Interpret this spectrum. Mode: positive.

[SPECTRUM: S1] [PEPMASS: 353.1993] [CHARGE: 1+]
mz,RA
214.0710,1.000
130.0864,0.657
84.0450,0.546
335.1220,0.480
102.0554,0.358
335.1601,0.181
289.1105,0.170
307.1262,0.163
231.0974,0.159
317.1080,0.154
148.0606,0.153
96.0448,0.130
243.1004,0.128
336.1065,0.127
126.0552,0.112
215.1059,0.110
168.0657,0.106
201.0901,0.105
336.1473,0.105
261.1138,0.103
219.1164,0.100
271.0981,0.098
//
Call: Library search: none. No confident formula. Low-mass fragments fit 148.0606 C5H10NO4+, 130.0864 C6H12NO2+, 126.0552 C6H8NO2+, 102.0554 C4H8NO2+, 96.0448 C5H6NO+, 84.0450 C4H6NO+. Observed at 3.1 min.

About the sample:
Source given for the study: environmental samples
Mass spectrometer: Q Exactive
Preparation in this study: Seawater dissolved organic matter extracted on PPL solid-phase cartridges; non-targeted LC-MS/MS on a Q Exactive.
Extract: PPL solid-phase extraction
Setting: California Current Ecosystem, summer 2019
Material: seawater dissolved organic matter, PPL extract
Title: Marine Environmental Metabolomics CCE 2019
